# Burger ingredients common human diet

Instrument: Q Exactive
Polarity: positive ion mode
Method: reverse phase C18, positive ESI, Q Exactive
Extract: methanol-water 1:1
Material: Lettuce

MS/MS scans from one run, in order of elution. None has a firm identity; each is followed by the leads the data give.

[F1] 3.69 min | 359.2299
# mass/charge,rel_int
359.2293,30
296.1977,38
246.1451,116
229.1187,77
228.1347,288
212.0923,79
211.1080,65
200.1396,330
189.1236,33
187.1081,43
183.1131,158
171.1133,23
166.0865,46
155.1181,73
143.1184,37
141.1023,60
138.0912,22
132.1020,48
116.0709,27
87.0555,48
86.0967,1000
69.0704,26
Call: [M+H]+ of C16H30N4O5; a weak lead is Leu-Asn-Ile, CCC(C)C(NC(=O)C(CC(N)=O)NC(=O)C(N)CC(C)C)C(=O)O or something close to it.
Fragment ions: 86.0967 C5H12N+; 87.0555 C3H7N2O+; 132.1020 C6H14NO2+; 141.1023 C7H13N2O+; 155.1181 C8H15N2O+; 166.0865 C9H12NO2+; 183.1131 C9H15N2O2+; 187.1081 C8H15N2O3+; 200.1396 C9H18N3O2+; 211.1080 C10H15N2O3+; 212.0923 C10H14NO4+; 228.1347 C10H18N3O3+; 229.1187 C10H17N2O4+; 246.1451 C10H20N3O4+; 359.2293 precursor
Chance of each structure for C16H30N4O5 [M+H]+: Leu-Asn-Ile, CCC(C)C(NC(=O)C(CC(N)=O)NC(=O)C(N)CC(C)C)C(=O)O 17%; Ile-Asn-Ile, CCC(C)C(N)C(=O)NC(CC(N)=O)C(=O)NC(C(=O)O)C(C)CC 12%; Ile-Asn-Leu, CCC(C)C(N)C(=O)NC(CC(N)=O)C(=O)NC(CC(C)C)C(=O)O 7%; Leu-Asn-Leu, CC(C)CC(N)C(=O)NC(CC(N)=O)C(=O)NC(CC(C)C)C(=O)O 6%; other 58%

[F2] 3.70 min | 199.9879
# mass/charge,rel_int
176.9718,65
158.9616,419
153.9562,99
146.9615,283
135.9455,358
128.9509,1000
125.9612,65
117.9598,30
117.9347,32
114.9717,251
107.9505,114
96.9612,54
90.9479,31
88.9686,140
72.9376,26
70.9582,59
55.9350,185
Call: Likely inorganic or metal-containing ion.

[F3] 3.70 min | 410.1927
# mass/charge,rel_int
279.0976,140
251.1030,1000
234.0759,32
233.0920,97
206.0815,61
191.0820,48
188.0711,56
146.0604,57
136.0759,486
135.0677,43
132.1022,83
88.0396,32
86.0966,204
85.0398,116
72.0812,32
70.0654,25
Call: [M+H]+ of C19H27N3O7; a weak lead is Asp-Tyr-Ile, CCC(C)C(NC(=O)C(Cc1ccc(O)cc1)NC(=O)C(N)CC(=O)O)C(=O)O or something close to it.
Fragment ions: 85.0398 C3H5N2O+; 86.0966 C5H12N+; 132.1022 C6H14NO2+; 136.0759 C8H10NO+; 146.0604 C9H8NO+; 188.0711 C11H10NO2+; 191.0820 C10H11N2O2+; 206.0815 C11H12NO3+; 233.0920 C12H13N2O3+; 251.1030 C12H15N2O4+; 279.0976 C13H15N2O5+
Chance of each structure for C19H27N3O7 [M+H]+: Asp-Tyr-Leu, CC(C)CC(NC(=O)C(Cc1ccc(O)cc1)NC(=O)C(N)CC(=O)O)C(=O)O 27%; Asp-Tyr-Ile, CCC(C)C(NC(=O)C(Cc1ccc(O)cc1)NC(=O)C(N)CC(=O)O)C(=O)O 17%; other 56%

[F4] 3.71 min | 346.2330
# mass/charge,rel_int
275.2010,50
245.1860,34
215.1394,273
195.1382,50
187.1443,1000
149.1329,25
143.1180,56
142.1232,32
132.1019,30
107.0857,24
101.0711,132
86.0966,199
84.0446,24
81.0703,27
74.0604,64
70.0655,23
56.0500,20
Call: [M+H]+ of C16H31N3O5; a weak lead is Thr-Ile-Leu, CCC(C)C(NC(=O)C(N)C(C)O)C(=O)NC(CC(C)C)C(=O)O or something close to it.
Fragment ions: 74.0604 C3H8NO+; 86.0966 C5H12N+; 101.0711 C4H9N2O+; 143.1180 C7H15N2O+; 187.1443 C9H19N2O2+; 195.1382 C12H19O2+; 215.1394 C10H19N2O3+
Chance of each structure for C16H31N3O5 [M+H]+: Thr-Ile-Leu, CCC(C)C(NC(=O)C(N)C(C)O)C(=O)NC(CC(C)C)C(=O)O 9%; Thr-Ile-Ile, CCC(C)C(NC(=O)C(NC(=O)C(N)C(C)O)C(C)CC)C(=O)O 5%; Thr-Leu-Leu, CC(C)CC(NC(=O)C(CC(C)C)NC(=O)C(N)C(C)O)C(=O)O 5%; Thr-Leu-Ile, CCC(C)C(NC(=O)C(CC(C)C)NC(=O)C(N)C(C)O)C(=O)O 4%; other 77%

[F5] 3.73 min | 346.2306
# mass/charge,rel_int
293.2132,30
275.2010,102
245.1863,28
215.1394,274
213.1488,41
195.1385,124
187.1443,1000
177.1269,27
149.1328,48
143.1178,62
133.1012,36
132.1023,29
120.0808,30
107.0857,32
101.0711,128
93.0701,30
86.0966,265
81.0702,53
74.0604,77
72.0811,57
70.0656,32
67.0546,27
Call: By mass alone: 143.1178 C7H15N2O+, 101.0711 C4H9N2O+, 86.0966 C5H12N+, 81.0702 C6H9+, 74.0604 C3H8NO+, 72.0811 C4H10N+. Often a marker: 86.0966 (leucine or isoleucine immonium); isomers are possible.

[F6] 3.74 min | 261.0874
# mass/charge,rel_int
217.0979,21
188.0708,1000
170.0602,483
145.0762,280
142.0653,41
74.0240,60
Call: Ion formula probably C13H13N2O4+.
Fragment ions: 74.0240 C2H4NO2+; 142.0653 C10H8N+; 145.0762 C9H9N2+; 170.0602 C11H8NO+; 188.0708 C11H10NO2+

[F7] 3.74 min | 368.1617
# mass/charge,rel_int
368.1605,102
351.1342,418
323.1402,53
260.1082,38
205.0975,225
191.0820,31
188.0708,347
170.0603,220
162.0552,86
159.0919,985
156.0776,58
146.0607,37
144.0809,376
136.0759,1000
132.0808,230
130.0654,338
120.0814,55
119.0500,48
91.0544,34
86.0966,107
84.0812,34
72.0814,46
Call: [M+H]+ of C20H21N3O4; a weak lead is Tryptophyltyrosine, NC(Cc1c[nH]c2ccccc12)C(=O)NC(Cc1ccc(O)cc1)C(=O)O or something close to it.
Fragment ions: 72.0814 C4H10N+; 86.0966 C5H12N+; 119.0500 C8H7O+; 120.0814 C8H10N+; 130.0654 C9H8N+; 132.0808 C9H10N+; 136.0759 C8H10NO+; 144.0809 C10H10N+; 156.0776 C6H10N3O2+; 159.0919 C10H11N2+; 162.0552 C9H8NO2+; 170.0603 C11H8NO+; 188.0708 C11H10NO2+; 205.0975 C11H13N2O2+; 323.1402 C19H19N2O3+; 351.1342 C20H19N2O4+; 368.1605 precursor
Chance of each structure for C20H21N3O4 [M+H]+: Tryptophyltyrosine, NC(Cc1c[nH]c2ccccc12)C(=O)NC(Cc1ccc(O)cc1)C(=O)O 70%; YW dipeptide, NC(Cc1ccc(O)cc1)C(=O)NC(Cc1c[nH]c2ccccc12)C(=O)O 4%; other 26%

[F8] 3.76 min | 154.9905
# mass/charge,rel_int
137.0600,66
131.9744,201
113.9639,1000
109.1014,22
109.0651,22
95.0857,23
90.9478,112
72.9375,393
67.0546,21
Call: Likely inorganic or metal-containing ion.

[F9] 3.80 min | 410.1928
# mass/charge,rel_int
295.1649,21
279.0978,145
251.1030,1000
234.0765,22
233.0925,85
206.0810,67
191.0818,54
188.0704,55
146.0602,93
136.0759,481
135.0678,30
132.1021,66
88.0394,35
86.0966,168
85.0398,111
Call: [M+H]+ of C19H27N3O7; a weak lead is Asp-Tyr-Ile, CCC(C)C(NC(=O)C(Cc1ccc(O)cc1)NC(=O)C(N)CC(=O)O)C(=O)O or something close to it. Class: Polypeptides.
Fragment ions: 85.0398 C3H5N2O+; 86.0966 C5H12N+; 132.1021 C6H14NO2+; 136.0759 C8H10NO+; 146.0602 C9H8NO+; 188.0704 C11H10NO2+; 191.0818 C10H11N2O2+; 206.0810 C11H12NO3+; 233.0925 C12H13N2O3+; 251.1030 C12H15N2O4+; 279.0978 C13H15N2O5+
Chance of each structure for C19H27N3O7 [M+H]+: Asp-Tyr-Leu, CC(C)CC(NC(=O)C(Cc1ccc(O)cc1)NC(=O)C(N)CC(=O)O)C(=O)O 27%; Asp-Tyr-Ile, CCC(C)C(NC(=O)C(Cc1ccc(O)cc1)NC(=O)C(N)CC(=O)O)C(=O)O 17%; other 56%

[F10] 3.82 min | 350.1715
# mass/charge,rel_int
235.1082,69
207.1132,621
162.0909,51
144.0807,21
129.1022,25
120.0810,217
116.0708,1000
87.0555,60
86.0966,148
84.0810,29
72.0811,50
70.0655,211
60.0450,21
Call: [M+H]+ of C17H23N3O5; probably Ser-Phe-Pro, NC(CO)C(=O)NC(Cc1ccccc1)C(=O)N1CCCC1C(=O)O or a near isomer.
Fragment ions: 70.0655 C4H8N+; 72.0811 C4H10N+; 86.0966 C5H12N+; 87.0555 C3H7N2O+; 116.0708 C5H10NO2+; 120.0810 C8H10N+; 162.0909 C10H12NO+; 207.1132 C11H15N2O2+; 235.1082 C12H15N2O3+
Chance of each structure for C17H23N3O5 [M+H]+: Ser-Phe-Pro, NC(CO)C(=O)NC(Cc1ccccc1)C(=O)N1CCCC1C(=O)O 75%; other 25%

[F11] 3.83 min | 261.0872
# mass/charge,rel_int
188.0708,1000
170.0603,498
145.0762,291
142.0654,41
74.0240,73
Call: [M+H]+ of C13H12N2O4, probably O=C(O)C1Cc2c([nH]c3ccccc23)C(C(=O)O)N1.
Fragment ions: 74.0240 C2H4NO2+; 142.0654 C10H8N+; 145.0762 C9H9N2+; 170.0603 C11H8NO+; 188.0708 C11H10NO2+
Chance of each structure for C13H12N2O4 [M+H]+: O=C(O)C1Cc2c([nH]c3ccccc23)C(C(=O)O)N1 73%; other 27%

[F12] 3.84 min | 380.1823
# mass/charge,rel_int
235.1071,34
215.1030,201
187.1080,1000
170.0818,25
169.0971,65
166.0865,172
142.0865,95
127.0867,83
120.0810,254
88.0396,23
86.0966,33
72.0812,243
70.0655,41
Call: [M+H]+ of C18H25N3O6; probably Asp-Val-Phe, CC(C)C(NC(=O)C(N)CC(=O)O)C(=O)NC(Cc1ccccc1)C(=O)O or a near isomer.
Fragment ions: 70.0655 C4H8N+; 72.0812 C4H10N+; 120.0810 C8H10N+; 127.0867 C6H11N2O+; 142.0865 C7H12NO2+; 166.0865 C9H12NO2+; 169.0971 C8H13N2O2+; 187.1080 C8H15N2O3+; 215.1030 C9H15N2O4+
Chance of each structure for C18H25N3O6 [M+H]+: Asp-Val-Phe, CC(C)C(NC(=O)C(N)CC(=O)O)C(=O)NC(Cc1ccccc1)C(=O)O 71%; other 29%

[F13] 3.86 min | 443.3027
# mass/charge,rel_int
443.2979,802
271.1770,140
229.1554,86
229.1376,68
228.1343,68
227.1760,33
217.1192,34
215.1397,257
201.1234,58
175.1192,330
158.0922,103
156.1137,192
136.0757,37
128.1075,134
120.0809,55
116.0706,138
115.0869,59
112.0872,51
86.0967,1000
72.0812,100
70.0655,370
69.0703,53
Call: By mass alone: 158.0922 C6H12N3O2+, 156.1137 C7H14N3O+, 128.1075 C7H14NO+, 120.0809 C8H10N+, 116.0706 C5H10NO2+, 115.0869 C5H11N2O+, 112.0872 C5H10N3+, 86.0967 C5H12N+, 72.0812 C4H10N+, 70.0655 C4H8N+, 69.0703 C5H9+. Often a marker: 86.0967 (leucine or isoleucine immonium), 70.0655 (proline immonium); isomers are possible. Candidate ion formulas, none certain: C25H39N4O3+, score 0.35.

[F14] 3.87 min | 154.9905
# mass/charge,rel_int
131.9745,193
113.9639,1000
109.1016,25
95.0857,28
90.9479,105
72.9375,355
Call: Likely inorganic or metal-containing ion.

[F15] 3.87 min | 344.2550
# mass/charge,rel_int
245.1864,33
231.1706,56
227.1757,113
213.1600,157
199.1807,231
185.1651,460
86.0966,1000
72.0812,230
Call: [M+H]+ of C17H33N3O4; a weak lead is Val-Leu-Ile, CCC(C)C(NC(=O)C(CC(C)C)NC(=O)C(N)C(C)C)C(=O)O or something close to it.
Fragment ions: 72.0812 C4H10N+; 86.0966 C5H12N+; 185.1651 C10H21N2O+; 199.1807 C11H23N2O+; 213.1600 C11H21N2O2+; 227.1757 C12H23N2O2+; 231.1706 C11H23N2O3+

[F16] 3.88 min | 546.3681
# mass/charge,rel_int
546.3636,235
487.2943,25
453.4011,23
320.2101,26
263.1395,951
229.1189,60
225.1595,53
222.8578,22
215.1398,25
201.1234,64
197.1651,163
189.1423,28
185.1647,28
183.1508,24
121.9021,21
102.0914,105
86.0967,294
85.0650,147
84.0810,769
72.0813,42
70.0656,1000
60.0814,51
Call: By mass alone: 102.0914 C5H12NO+, 86.0967 C5H12N+, 85.0650 C5H9O+, 84.0810 C5H10N+, 70.0656 C4H8N+, 60.0814 C3H10N+. Often a marker: 86.0967 (leucine or isoleucine immonium), 84.0810 (lysine or pipecolate immonium), 70.0656 (proline immonium); isomers are possible.

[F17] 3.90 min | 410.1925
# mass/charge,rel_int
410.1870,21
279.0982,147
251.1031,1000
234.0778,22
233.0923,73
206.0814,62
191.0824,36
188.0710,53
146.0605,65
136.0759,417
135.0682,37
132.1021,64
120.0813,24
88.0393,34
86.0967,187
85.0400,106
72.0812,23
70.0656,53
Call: [M+H]+ of C19H27N3O7; a weak lead is Asp-Tyr-Ile, CCC(C)C(NC(=O)C(Cc1ccc(O)cc1)NC(=O)C(N)CC(=O)O)C(=O)O or something close to it.
Fragment ions: 70.0656 C4H8N+; 85.0400 C3H5N2O+; 86.0967 C5H12N+; 132.1021 C6H14NO2+; 136.0759 C8H10NO+; 146.0605 C9H8NO+; 188.0710 C11H10NO2+; 206.0814 C11H12NO3+; 233.0923 C12H13N2O3+; 251.1031 C12H15N2O4+; 279.0982 C13H15N2O5+
Chance of each structure for C19H27N3O7 [M+H]+: Asp-Tyr-Leu, CC(C)CC(NC(=O)C(Cc1ccc(O)cc1)NC(=O)C(N)CC(=O)O)C(=O)O 27%; Asp-Tyr-Ile, CCC(C)C(NC(=O)C(Cc1ccc(O)cc1)NC(=O)C(N)CC(=O)O)C(=O)O 17%; other 56%

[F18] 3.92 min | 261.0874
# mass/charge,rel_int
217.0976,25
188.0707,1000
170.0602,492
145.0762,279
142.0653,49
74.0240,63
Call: [M+H]+ of C13H12N2O4, probably O=C(O)C1Cc2c([nH]c3ccccc23)C(C(=O)O)N1.
Fragment ions: 74.0240 C2H4NO2+; 142.0653 C10H8N+; 145.0762 C9H9N2+; 170.0602 C11H8NO+; 188.0707 C11H10NO2+
Chance of each structure for C13H12N2O4 [M+H]+: O=C(O)C1Cc2c([nH]c3ccccc23)C(C(=O)O)N1 73%; other 27%

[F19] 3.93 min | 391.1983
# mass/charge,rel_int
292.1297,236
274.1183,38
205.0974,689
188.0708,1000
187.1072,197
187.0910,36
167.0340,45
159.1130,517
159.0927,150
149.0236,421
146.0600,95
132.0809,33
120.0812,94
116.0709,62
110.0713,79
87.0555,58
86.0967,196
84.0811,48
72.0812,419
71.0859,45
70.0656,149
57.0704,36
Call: [M+H]+ of C19H26N4O5; a weak lead is CC(C)C(NC(=O)C(N)CO)C(=O)NC(Cc1c[nH]c2ccccc12)C(=O)O or something close to it.
Fragment ions: 70.0656 C4H8N+; 71.0859 C5H11+; 72.0812 C4H10N+; 84.0811 C5H10N+; 86.0967 C5H12N+; 87.0555 C3H7N2O+; 110.0713 C5H8N3+; 116.0709 C5H10NO2+; 120.0812 C8H10N+; 146.0600 C9H8NO+; 149.0236 C8H5O3+; 159.0927 C10H11N2+; 159.1130 C7H15N2O2+; 167.0340 C8H7O4+; 187.1072 C8H15N2O3+; 188.0708 C11H10NO2+; 205.0974 C11H13N2O2+; 292.1297 C14H18N3O4+
Chance of each structure for C19H26N4O5 [M+H]+: CC(C)C(N)C(=O)NC(CO)C(=O)NC(Cc1c[nH]c2ccccc12)C(=O)O 21%; CC(C)C(NC(=O)C(N)CO)C(=O)NC(Cc1c[nH]c2ccccc12)C(=O)O 3%; other 76%

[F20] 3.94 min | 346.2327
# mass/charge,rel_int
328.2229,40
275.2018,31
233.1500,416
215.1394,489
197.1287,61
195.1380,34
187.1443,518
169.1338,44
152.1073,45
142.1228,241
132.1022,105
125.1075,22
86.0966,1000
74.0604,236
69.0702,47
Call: [M+H]+ of C16H31N3O5; a weak lead is Thr-Leu-Ile, CCC(C)C(NC(=O)C(CC(C)C)NC(=O)C(N)C(C)O)C(=O)O or something close to it. Class: Polypeptides.
Fragment ions: 69.0702 C5H9+; 74.0604 C3H8NO+; 86.0966 C5H12N+; 132.1022 C6H14NO2+; 142.1228 C8H16NO+; 152.1073 C9H14NO+; 169.1338 C9H17N2O+; 187.1443 C9H19N2O2+; 197.1287 C10H17N2O2+; 215.1394 C10H19N2O3+; 233.1500 C10H21N2O4+
Chance of each structure for C16H31N3O5 [M+H]+: Thr-Ile-Ile, CCC(C)C(NC(=O)C(NC(=O)C(N)C(C)O)C(C)CC)C(=O)O 13%; Thr-Ile-Leu, CCC(C)C(NC(=O)C(N)C(C)O)C(=O)NC(CC(C)C)C(=O)O 7%; Thr-Leu-Ile, CCC(C)C(NC(=O)C(CC(C)C)NC(=O)C(N)C(C)O)C(=O)O 5%; other 75%

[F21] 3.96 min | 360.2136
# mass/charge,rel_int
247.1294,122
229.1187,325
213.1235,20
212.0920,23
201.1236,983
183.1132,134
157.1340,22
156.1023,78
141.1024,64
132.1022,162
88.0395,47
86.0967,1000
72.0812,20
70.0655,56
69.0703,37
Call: [M+H]+ of C16H29N3O6; a weak lead is Leu-Asp-Ile, CCC(C)C(NC(=O)C(CC(=O)O)NC(=O)C(N)CC(C)C)C(=O)O or something close to it.
Fragment ions: 70.0655 C4H8N+; 86.0967 C5H12N+; 88.0395 C3H6NO2+; 132.1022 C6H14NO2+; 141.1024 C7H13N2O+; 156.1023 C8H14NO2+; 183.1132 C9H15N2O2+; 201.1236 C9H17N2O3+; 229.1187 C10H17N2O4+; 247.1294 C10H19N2O5+
Chance of each structure for C16H29N3O6 [M+H]+: Ile-Asp-Ile, CCC(C)C(N)C(=O)NC(CC(=O)O)C(=O)NC(C(=O)O)C(C)CC 13%; Leu-Asp-Ile, CCC(C)C(NC(=O)C(CC(=O)O)NC(=O)C(N)CC(C)C)C(=O)O 8%; Ile-Asp-Leu, CCC(C)C(N)C(=O)NC(CC(=O)O)C(=O)NC(CC(C)C)C(=O)O 6%; Leu-Asp-Leu, CC(C)CC(N)C(=O)NC(CC(=O)O)C(=O)NC(CC(C)C)C(=O)O 6%; other 67%

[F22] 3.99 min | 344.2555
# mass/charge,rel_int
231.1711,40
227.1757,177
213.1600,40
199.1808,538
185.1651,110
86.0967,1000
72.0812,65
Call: [M+H]+ of C17H33N3O4; a weak lead is Leu-Ile-Val, CCC(C)C(NC(=O)C(N)CC(C)C)C(=O)NC(C(=O)O)C(C)C or something close to it.
Fragment ions: 72.0812 C4H10N+; 86.0967 C5H12N+; 185.1651 C10H21N2O+; 199.1808 C11H23N2O+; 213.1600 C11H21N2O2+; 227.1757 C12H23N2O2+; 231.1711 C11H23N2O3+
Chance of each structure for C17H33N3O4 [M+H]+: Ile-Ile-Val, CCC(C)C(N)C(=O)NC(C(=O)NC(C(=O)O)C(C)C)C(C)CC 18%; Leu-Ile-Val, CCC(C)C(NC(=O)C(N)CC(C)C)C(=O)NC(C(=O)O)C(C)C 7%; Ile-Leu-Val, CCC(C)C(N)C(=O)NC(CC(C)C)C(=O)NC(C(=O)O)C(C)C 7%; Leu-Leu-Val, CC(C)CC(N)C(=O)NC(CC(C)C)C(=O)NC(C(=O)O)C(C)C 5%; other 63%
